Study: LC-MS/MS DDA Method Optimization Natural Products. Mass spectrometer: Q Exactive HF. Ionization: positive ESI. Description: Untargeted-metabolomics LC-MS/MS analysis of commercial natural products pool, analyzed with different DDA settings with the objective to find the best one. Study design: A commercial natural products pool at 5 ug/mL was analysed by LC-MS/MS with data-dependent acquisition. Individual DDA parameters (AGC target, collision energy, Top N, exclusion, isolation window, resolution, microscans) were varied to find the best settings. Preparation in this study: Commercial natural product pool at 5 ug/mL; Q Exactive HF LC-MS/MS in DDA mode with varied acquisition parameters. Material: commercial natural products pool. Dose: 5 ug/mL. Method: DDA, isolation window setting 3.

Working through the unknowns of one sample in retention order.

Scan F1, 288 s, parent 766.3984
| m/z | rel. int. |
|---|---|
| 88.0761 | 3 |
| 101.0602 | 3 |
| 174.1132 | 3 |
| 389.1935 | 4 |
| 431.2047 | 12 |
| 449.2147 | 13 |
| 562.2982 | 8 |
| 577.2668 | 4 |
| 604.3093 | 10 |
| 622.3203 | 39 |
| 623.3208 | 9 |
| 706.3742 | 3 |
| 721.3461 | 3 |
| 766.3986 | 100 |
[M+Na]+ of C37H61NO14; a weak lead is COC1C(OC(C)=O)CC(=O)OC(C)CC=CC=CC(O)C(C)CC(CC=O)C1OC1OC(C)C(OC2CC(C)(O)C(O)C(C)O2)C(N(C)C)C1O or something close to it. Likely class: Organooxygen compounds. (p = 0.52).
Possible structures for C37H61NO14 [M+Na]+ (probability): COC1C(OC(C)=O)CC(=O)OC(C)CC=CC=CC(O)C(C)CC(CC=O)C1OC1OC(C)C(OC2CC(C)(O)C(O)C(C)O2)C(N(C)C)C1O 0.43 | COC1C(O)CC(=O)OC(C)CC=CC=CC(OC(C)=O)C(C)CC(CC=O)C1OC1OC(C)C(OC2CC(C)(O)C(O)C(C)O2)C(N(C)C)C1O 0.16 | COC1C(OC(C)=O)CC(=O)OC(C)CC=CC=CC(O)C(C)CC(C(C)=O)C1OC1OC(C)C(OC2CC(C)(O)C(O)C(C)O2)C(N(C)C)C1O 0.03 | none of these 0.38
Annotated peaks: 766.3986: C37H61NNaO14+ (precursor) | 622.3203: C30H49NNaO11+ (C7H12O3 lost) | 604.3093: C30H47NNaO10+ (C7H14O4 lost) | 562.2982: C28H45NNaO9+ | 449.2147: C22H34NaO8+ | 431.2047: C22H32NaO7+ | 389.1935: C20H30NaO6+ | 174.1132: C8H16NO3+ | 101.0602: C5H9O2+ | 88.0761: C4H10NO+

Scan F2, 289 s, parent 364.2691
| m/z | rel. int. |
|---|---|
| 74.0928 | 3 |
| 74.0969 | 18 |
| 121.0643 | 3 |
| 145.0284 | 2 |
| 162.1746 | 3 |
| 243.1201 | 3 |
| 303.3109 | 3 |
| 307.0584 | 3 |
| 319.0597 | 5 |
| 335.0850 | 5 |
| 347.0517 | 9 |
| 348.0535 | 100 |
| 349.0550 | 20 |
The ion is C18H38NO6+. This scan alone may not settle the call.

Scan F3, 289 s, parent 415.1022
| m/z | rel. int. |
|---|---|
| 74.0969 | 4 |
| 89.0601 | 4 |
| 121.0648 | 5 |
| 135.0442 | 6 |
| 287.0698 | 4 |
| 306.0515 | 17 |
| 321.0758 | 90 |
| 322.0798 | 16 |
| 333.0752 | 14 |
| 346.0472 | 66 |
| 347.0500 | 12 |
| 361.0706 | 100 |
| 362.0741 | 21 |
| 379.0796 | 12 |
[M+H]+ of C21H18O9, probably Adriamycinone, COc1cccc2c1C(=O)c1c(O)c3c(c(O)c1C2=O)CC(O)(C(=O)CO)CC3O. Likely class: Naphthacenes. (p = 0.77).
Possible structures for C21H18O9 [M+H]+ (probability): Adriamycinone, COc1cccc2c1C(=O)c1c(O)c3c(c(O)c1C2=O)CC(O)(C(=O)CO)CC3O 0.77 | none of these 0.23
Annotated peaks: 361.0706: C21H13O6+ (3 H2O lost) | 321.0758: C19H13O5+ (C2H6O4 lost) | 135.0442: C8H7O2+ methylenedioxybenzyl or methoxybenzoyl | 121.0648: C8H9O+

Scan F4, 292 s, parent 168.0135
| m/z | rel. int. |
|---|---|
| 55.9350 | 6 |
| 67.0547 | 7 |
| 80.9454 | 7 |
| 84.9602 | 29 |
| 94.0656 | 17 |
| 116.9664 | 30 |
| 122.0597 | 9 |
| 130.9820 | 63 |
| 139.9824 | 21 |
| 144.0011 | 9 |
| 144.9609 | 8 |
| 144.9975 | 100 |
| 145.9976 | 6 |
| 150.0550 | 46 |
Reads as inorganic or metal-containing ion. This scan alone may not settle the call. (p = 0.78)

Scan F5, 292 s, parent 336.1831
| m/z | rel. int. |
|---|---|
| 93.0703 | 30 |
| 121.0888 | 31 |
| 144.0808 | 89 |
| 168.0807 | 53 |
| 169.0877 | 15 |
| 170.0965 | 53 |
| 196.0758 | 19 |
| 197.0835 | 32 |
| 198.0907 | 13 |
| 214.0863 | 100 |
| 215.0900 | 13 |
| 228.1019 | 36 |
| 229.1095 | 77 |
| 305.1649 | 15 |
By mass alone: 170.0965 C12H12N+, 144.0808 C10H10N+, 93.0703 C7H9+. No confident formula. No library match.

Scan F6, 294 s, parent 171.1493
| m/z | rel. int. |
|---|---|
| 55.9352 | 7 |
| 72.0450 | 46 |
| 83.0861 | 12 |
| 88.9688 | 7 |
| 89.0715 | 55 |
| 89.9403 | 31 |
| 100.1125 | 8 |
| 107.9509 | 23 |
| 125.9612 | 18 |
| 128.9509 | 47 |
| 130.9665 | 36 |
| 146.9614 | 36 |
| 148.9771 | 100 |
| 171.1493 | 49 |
Best ion formula, uncertain: C9H19N2O+. Much of the strong signal is not assigned to this ion.

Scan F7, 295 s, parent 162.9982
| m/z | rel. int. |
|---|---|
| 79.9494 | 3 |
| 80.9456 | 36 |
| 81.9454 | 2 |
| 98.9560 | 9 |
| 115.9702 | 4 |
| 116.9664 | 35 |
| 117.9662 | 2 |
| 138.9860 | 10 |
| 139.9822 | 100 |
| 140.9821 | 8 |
Reads as inorganic or metal-containing ion. (p = 0.80)

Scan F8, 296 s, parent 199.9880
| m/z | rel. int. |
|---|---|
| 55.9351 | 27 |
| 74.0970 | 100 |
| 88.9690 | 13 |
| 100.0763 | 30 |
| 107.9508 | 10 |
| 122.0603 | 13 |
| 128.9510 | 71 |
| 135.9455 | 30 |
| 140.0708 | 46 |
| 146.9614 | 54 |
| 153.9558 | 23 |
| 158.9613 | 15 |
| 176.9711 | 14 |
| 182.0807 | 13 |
Reads as inorganic or metal-containing ion. (p = 0.80)

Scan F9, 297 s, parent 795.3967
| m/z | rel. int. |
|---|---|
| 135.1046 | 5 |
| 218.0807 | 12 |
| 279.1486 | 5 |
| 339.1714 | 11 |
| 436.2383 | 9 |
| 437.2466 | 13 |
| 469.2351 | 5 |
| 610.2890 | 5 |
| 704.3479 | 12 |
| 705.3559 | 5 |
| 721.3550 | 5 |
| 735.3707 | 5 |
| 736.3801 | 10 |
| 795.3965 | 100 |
Best ion formula, uncertain: C45H55N4O9+. (p = 0.58).
Annotated peaks: 795.3965: C45H55N4O9+ (precursor) | 705.3559: C43H49N2O7+ (C2H6N2O2 lost) | 704.3479: C43H48N2O7+• | 610.2890: C33H42N2O9+• | 469.2351: C26H33N2O6+ | 437.2466: C29H31N3O+• | 436.2383: C29H30N3O+ | 339.1714: C20H23N2O3+ | 218.0807: C12H12NO3+ | 135.1046: C9H13N+•

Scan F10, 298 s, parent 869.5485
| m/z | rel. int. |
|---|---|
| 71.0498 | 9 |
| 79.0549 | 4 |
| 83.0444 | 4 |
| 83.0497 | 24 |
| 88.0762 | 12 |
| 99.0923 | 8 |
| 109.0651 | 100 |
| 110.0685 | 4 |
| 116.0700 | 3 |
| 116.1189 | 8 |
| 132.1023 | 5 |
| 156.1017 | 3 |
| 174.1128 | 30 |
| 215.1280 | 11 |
By mass alone: 174.1128 C8H16NO3+, 132.1023 C6H14NO2+, 109.0651 C7H9O+, 99.0923 C5H11N2+, 88.0762 C4H10NO+, 83.0497 C5H7O+. No confident formula. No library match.

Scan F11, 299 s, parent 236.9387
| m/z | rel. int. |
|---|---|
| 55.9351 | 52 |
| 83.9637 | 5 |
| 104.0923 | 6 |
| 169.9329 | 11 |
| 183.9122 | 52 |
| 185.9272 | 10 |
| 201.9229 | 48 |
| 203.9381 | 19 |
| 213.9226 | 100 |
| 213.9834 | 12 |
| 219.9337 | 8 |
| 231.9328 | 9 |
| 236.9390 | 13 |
Reads as inorganic or metal-containing ion. (p = 0.80)

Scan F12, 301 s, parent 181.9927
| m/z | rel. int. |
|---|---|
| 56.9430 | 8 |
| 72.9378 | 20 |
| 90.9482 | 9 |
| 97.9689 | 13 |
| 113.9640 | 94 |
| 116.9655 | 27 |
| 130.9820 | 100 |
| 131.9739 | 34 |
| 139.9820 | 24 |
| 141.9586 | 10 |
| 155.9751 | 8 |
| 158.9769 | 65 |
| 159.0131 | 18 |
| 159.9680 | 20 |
Reads as inorganic or metal-containing ion. (p = 0.80)

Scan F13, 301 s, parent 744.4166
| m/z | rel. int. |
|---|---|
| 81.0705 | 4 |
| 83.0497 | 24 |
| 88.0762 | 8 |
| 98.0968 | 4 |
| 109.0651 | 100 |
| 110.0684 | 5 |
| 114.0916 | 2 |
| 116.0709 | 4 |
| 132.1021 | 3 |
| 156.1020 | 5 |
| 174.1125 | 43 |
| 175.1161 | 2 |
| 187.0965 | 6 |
Tentatively Leucomycin A9, COC1C(O)CC(=O)OC(C)CC=CC=CC(O)C(C)CC(CC=O)C1OC1OC(C)C(OC2CC(C)(O)C(OC(C)=O)C(C)O2)C(N(C)C)C1O (C37H61NO14, [M+H]+). Likely class: Organooxygen compounds. (p = 0.69).
Possible structures for C37H61NO14 [M+H]+ (probability): Leucomycin A9, COC1C(O)CC(=O)OC(C)CC=CC=CC(O)C(C)CC(CC=O)C1OC1OC(C)C(OC2CC(C)(O)C(OC(C)=O)C(C)O2)C(N(C)C)C1O 0.69 | COC1C(OC(C)=O)CC(=O)OC(C)CC=CC=CC(O)C(C)CC(CC=O)C1OC1OC(C)C(OC2CC(C)(O)C(O)C(C)O2)C(N(C)C)C1O 0.04 | none of these 0.27
Annotated peaks: 187.0965: C9H15O4+ | 174.1125: C8H16NO3+ | 156.1020: C8H14NO2+ | 116.0709: C5H10NO2+ | 109.0651: C7H9O+ | 88.0762: C4H10NO+ | 83.0497: C5H7O+

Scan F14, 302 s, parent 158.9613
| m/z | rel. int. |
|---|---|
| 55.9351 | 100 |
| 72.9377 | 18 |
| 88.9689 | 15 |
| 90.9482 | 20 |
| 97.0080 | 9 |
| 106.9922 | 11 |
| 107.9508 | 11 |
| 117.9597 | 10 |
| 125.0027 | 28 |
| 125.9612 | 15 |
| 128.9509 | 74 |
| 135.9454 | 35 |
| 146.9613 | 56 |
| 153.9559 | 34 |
Reads as inorganic or metal-containing ion. (p = 0.80)

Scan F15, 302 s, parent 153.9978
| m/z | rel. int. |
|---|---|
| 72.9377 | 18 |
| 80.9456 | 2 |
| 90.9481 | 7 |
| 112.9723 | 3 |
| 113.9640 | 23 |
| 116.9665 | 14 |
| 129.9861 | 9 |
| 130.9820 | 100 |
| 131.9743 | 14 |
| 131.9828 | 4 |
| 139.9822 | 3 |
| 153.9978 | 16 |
Reads as inorganic or metal-containing ion. (p = 0.80)
